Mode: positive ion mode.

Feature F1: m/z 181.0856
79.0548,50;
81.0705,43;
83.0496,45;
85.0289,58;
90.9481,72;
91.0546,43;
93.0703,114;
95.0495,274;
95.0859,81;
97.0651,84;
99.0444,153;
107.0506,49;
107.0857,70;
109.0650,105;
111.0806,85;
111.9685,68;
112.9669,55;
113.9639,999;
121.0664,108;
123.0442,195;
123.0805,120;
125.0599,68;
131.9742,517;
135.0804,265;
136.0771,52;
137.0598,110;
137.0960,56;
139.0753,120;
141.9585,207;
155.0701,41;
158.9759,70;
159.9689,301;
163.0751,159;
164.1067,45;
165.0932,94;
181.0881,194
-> Tentative composition C10H13O3+. Much of the strong signal is not assigned to this ion. Eluted at 36 s.

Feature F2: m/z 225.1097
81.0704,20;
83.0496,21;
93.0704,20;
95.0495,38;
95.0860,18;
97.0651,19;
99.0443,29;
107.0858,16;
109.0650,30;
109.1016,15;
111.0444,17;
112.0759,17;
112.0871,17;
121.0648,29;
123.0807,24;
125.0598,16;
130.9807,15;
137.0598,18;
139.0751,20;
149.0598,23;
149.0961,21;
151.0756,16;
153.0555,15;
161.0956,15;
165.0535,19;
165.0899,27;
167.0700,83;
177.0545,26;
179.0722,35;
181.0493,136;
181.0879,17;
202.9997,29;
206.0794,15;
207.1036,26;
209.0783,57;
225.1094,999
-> Likely formula C10H18O4 ([M+Na]+, ion C10H18NaO4+). Eluted at 41 s.

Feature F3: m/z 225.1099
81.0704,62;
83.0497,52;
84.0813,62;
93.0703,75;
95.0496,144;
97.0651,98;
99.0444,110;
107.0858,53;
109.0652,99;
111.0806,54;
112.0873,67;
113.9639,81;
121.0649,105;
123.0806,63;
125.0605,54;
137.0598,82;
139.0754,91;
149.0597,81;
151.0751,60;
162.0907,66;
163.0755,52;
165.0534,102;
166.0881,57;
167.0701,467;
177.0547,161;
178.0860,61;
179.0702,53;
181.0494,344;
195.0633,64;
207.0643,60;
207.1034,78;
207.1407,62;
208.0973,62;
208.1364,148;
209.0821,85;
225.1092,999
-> By mass alone: 111.0806 C7H11O+, 99.0444 C5H7O2+, 97.0651 C6H9O+, 84.0813 C5H10N+, 83.0497 C5H7O+, 81.0704 C6H9+. Eluted at 35 s.

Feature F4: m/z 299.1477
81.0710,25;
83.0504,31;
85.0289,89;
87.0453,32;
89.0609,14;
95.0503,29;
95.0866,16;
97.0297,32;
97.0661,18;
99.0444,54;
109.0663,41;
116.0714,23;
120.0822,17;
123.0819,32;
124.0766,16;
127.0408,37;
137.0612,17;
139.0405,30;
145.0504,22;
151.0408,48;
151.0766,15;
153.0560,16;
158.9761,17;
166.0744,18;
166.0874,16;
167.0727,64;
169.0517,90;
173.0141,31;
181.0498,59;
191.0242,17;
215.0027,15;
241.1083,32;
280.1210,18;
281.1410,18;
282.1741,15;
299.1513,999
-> By mass alone: 99.0444 C5H7O2+, 85.0289 C4H5O2+. Eluted at 37 s.

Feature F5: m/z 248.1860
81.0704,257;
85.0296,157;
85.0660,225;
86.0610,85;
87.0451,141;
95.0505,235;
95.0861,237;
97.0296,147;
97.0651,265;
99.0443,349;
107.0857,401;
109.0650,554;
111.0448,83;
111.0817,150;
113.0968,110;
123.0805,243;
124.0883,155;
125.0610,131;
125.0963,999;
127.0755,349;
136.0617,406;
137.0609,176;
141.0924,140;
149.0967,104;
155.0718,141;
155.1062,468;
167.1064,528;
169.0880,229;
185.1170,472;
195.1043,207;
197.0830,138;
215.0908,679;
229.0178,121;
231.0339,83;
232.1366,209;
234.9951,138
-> Likely formula C12H22O4 ([M+NH4]+, ion C12H26NO4+). (p = 0.78). Eluted at 39 s.
Peak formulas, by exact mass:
  m/z 81.0704 C6H9+
  m/z 87.0451 C4H7O2+
  m/z 95.0861 C7H11+
  m/z 97.0651 C6H9O+
  m/z 99.0443 C5H7O2+
  m/z 107.0857 C8H11+
  m/z 109.0650 C7H9O+
  m/z 111.0448 C6H7O2+
  m/z 113.0968 C7H13O+
  m/z 127.0755 C7H11O2+
  m/z 149.0967 C10H13O+
  m/z 155.1062 C9H15O2+
  m/z 167.1064 C10H15O2+
  m/z 185.1170 C10H17O3+

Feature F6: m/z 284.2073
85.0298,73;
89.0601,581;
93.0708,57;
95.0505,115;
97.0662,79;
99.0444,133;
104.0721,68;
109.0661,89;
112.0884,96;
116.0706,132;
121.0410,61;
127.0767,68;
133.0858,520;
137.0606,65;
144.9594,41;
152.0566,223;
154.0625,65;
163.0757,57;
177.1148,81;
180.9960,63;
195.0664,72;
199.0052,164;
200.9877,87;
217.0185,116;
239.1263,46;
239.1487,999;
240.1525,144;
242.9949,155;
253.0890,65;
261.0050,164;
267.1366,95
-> Likely formula C12H26O6 ([M+NH4]+, ion C12H30NO6+). Class: Organooxygen compounds. A better scan would help confirm this. (p = 0.86). Eluted at 38 s.
Peak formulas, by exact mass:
  m/z 89.0601 C4H9O2+
  m/z 93.0708 C7H9+
  m/z 99.0444 C5H7O2+
  m/z 133.0858 C6H13O3+
  m/z 137.0606 C8H9O2+
  m/z 239.1487 C10H23O6+
Ranked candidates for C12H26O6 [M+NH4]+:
  3,6,9,12,15-Pentaoxaheptadecan-1-ol, CCOCCOCCOCCOCCOCCO: 0.49
  other: 0.51

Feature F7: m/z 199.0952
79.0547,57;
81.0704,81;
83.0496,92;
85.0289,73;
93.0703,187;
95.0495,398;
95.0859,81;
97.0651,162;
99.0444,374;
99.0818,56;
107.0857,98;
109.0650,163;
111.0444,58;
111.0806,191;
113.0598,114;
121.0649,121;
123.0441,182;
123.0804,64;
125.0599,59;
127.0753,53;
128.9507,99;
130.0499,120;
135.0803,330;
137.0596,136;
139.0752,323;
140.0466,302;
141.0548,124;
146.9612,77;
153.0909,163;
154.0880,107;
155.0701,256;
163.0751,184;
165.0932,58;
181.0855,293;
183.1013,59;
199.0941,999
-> Losses from the precursor: H2O to 181.0855, 2 H2O to 163.0751, CH2O2 to 153.0909, C2H4O2 to 139.0752. By mass alone: 155.0701 C8H11O3+, 141.0548 C7H9O3+, 130.0499 C5H8NO3+, 127.0753 C7H11O2+, 125.0599 C7H9O2+, 123.0441 C7H7O2+, 121.0649 C8H9O+, 113.0598 C6H9O2+, 111.0806 C7H11O+, 111.0444 C6H7O2+, 109.0650 C7H9O+, 107.0857 C8H11+, 99.0444 C5H7O2+, 97.0651 C6H9O+, 95.0859 C7H11+, 95.0495 C6H7O+, 93.0703 C7H9+, 85.0289 C4H5O2+, 83.0496 C5H7O+, 81.0704 C6H9+, 79.0547 C6H7+. Eluted at 37 s.

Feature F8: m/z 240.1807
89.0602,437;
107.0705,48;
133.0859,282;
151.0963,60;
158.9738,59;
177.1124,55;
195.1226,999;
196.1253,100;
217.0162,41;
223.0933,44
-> Likely 3,6,9,12-Tetraoxatetradecan-1-ol, CCOCCOCCOCCOCCO (C10H22O5, [M+NH4]+). Class: Organooxygen compounds. (p = 0.71). Eluted at 33 s.
Peak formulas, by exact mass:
  m/z 89.0602 C4H9O2+
  m/z 107.0705 C4H11O3+ (piece *OCCOCCO)
  m/z 151.0963 C6H15O4+ (piece *OCCOCCOCCO)
  m/z 177.1124 C8H17O4+
  m/z 195.1226 C8H19O5+
Ranked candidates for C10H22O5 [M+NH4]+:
  3,6,9,12-Tetraoxatetradecan-1-ol, CCOCCOCCOCCOCCO: 0.71
  other: 0.29

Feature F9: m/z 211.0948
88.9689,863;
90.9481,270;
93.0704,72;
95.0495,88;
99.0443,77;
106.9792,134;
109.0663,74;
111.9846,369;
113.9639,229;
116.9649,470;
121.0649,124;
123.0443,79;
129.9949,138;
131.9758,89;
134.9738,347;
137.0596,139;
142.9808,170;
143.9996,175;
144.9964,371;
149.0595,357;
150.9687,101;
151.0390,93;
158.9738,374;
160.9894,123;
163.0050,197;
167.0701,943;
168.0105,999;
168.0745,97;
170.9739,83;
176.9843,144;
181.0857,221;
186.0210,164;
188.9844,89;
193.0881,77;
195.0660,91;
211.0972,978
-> Losses from the precursor: CH2O to 181.0857. By mass alone: 123.0443 C7H7O2+, 121.0649 C8H9O+, 99.0443 C5H7O2+. Eluted at 33 s.

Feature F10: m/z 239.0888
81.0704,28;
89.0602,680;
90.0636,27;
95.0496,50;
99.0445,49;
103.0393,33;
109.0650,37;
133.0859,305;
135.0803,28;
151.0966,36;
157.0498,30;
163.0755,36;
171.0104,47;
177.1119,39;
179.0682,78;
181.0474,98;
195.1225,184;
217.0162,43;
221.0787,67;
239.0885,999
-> Likely formula C10H16O5 ([M+Na]+, ion C10H16NaO5+). A better scan would help confirm this. (p = 0.81). Eluted at 42 s.
Peak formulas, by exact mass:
  m/z 81.0704 C6H9+
  m/z 89.0602 C4H9O2+
  m/z 95.0496 C6H7O+
  m/z 99.0445 C5H7O2+
  m/z 103.0393 C4H7O3+
  m/z 109.0650 C7H9O+
  m/z 133.0859 C6H13O3+
  m/z 151.0966 C6H15O4+
  m/z 157.0498 C7H9O4+
  m/z 163.0755 C10H11O2+
  m/z 179.0682 C8H12NaO3+
  m/z 181.0474 C7H10NaO4+
  m/z 221.0787 C10H14NaO4+
  m/z 239.0885 precursor

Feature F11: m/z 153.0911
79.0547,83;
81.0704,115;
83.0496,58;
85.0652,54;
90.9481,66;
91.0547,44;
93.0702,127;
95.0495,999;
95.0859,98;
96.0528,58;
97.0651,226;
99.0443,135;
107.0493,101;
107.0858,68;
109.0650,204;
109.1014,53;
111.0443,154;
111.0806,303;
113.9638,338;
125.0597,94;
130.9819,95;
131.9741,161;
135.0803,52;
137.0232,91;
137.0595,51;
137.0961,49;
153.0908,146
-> Likely formula C9H12O2 ([M+H]+, ion C9H13O2+). (p = 0.70). Eluted at 38 s.
Peak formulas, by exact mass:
  m/z 79.0547 C6H7+
  m/z 81.0704 C6H9+
  m/z 83.0496 C5H7O+
  m/z 85.0652 C5H9O+
  m/z 91.0547 C7H7+
  m/z 93.0702 C7H9+
  m/z 95.0495 C6H7O+
  m/z 95.0859 C7H11+
  m/z 97.0651 C6H9O+
  m/z 99.0443 C5H7O2+
  m/z 107.0493 C7H7O+
  m/z 107.0858 C8H11+
  m/z 109.0650 C7H9O+
  m/z 109.1014 C8H13+
  m/z 111.0443 C6H7O2+
  m/z 111.0806 C7H11O+
  m/z 125.0597 C7H9O2+
  m/z 137.0595 C8H9O2+
  m/z 153.0908 precursor

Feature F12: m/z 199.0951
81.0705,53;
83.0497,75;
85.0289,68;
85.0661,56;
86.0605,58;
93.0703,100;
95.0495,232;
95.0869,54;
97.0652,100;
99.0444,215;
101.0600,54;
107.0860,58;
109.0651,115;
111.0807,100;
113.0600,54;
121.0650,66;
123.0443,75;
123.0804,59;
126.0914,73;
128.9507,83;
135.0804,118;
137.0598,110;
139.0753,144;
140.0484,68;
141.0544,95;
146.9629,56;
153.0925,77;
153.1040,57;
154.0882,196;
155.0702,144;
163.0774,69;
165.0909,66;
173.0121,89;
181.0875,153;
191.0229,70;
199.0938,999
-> Losses from the precursor: C2H4O2 to 139.0753. By mass alone: 155.0702 C8H11O3+, 126.0914 C7H12NO+, 123.0443 C7H7O2+, 121.0650 C8H9O+, 113.0600 C6H9O2+, 111.0807 C7H11O+, 109.0651 C7H9O+, 107.0860 C8H11+, 101.0600 C5H9O2+, 99.0444 C5H7O2+, 97.0652 C6H9O+, 95.0495 C6H7O+, 93.0703 C7H9+, 85.0289 C4H5O2+, 83.0497 C5H7O+. Eluted at 32 s.

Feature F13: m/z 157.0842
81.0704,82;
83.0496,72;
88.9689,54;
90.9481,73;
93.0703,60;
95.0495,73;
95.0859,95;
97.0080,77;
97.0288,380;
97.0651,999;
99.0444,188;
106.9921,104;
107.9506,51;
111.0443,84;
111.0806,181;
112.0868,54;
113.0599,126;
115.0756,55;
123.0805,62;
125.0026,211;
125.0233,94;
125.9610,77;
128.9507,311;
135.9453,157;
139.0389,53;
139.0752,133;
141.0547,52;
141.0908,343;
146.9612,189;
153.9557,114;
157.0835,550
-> Tentative composition C6H14NaO3+. The call may need more than this one scan. Eluted at 38 s.

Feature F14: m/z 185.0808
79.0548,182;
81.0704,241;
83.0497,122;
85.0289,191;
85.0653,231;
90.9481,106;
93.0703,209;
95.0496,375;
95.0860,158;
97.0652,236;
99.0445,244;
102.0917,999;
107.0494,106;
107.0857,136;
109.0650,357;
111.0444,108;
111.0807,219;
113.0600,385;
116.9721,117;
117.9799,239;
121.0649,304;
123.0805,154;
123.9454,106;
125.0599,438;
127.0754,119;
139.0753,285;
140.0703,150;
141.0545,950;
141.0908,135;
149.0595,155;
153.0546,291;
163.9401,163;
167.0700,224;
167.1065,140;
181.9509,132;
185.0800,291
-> Likely formula C9H12O4 ([M+H]+, ion C9H13O4+). (p = 0.96). Eluted at 34 s.
Peak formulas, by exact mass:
  m/z 79.0548 C6H7+
  m/z 81.0704 C6H9+
  m/z 83.0497 C5H7O+
  m/z 85.0289 C4H5O2+
  m/z 85.0653 C5H9O+
  m/z 93.0703 C7H9+
  m/z 95.0496 C6H7O+
  m/z 95.0860 C7H11+
  m/z 97.0652 C6H9O+
  m/z 99.0445 C5H7O2+
  m/z 107.0494 C7H7O+
  m/z 107.0857 C8H11+
  m/z 109.0650 C7H9O+
  m/z 111.0444 C6H7O2+
  m/z 111.0807 C7H11O+
  m/z 113.0600 C6H9O2+
  m/z 121.0649 C8H9O+
  m/z 125.0599 C7H9O2+
  m/z 127.0754 C7H11O2+
  m/z 139.0753 C8H11O2+
  m/z 141.0545 C7H9O3+
  m/z 141.0908 C8H13O2+
  m/z 149.0595 C9H9O2+
  m/z 153.0546 C8H9O3+
  m/z 167.0700 C9H11O3+
  m/z 185.0800 precursor

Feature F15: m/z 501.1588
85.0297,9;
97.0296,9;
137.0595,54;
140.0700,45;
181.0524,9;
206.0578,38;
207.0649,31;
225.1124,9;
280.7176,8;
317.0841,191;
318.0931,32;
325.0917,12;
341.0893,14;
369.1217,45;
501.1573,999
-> [M+Na]+ of C20H30O13; a weak lead is COc1cc(OC)c(OC2OC(COC3OCC(O)(CO)C3O)C(O)C(O)C2O)c(OC)c1 or something close to it. Class: Organooxygen compounds. (p = 0.51). Eluted at 37 s.
Peak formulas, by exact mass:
  m/z 137.0595 C8H9O2+
  m/z 206.0578 C11H10O4+•
  m/z 207.0649 C11H11O4+
  m/z 225.1124 C12H17O4+
  m/z 317.0841 C11H18NaO9+
  m/z 325.0917 C15H17O8+
  m/z 501.1573 precursor

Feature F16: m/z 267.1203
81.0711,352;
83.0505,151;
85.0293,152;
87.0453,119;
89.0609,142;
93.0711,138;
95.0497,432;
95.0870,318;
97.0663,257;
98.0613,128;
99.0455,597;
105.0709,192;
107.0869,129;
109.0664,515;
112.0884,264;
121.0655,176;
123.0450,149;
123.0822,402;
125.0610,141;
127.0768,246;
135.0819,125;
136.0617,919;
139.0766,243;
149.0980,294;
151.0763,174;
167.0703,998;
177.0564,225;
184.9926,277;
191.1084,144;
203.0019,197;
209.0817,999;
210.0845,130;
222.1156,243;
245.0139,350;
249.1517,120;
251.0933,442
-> By mass alone: 136.0617 C5H6N5+, 95.0497 C6H7O+. Possible markers: 136.0617 (protonated adenine). Eluted at 42 s.

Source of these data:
Source given for the study: drinking fountain
Mass spectrometer: Q Exactive
Preparation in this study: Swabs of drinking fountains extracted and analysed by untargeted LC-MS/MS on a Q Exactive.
Setting: public drinking fountain
Material: drinking fountain swab
Data set: Wide MS Course Human Habitat Group 5
Tags: Metabolomics, Meta-metabolimcs
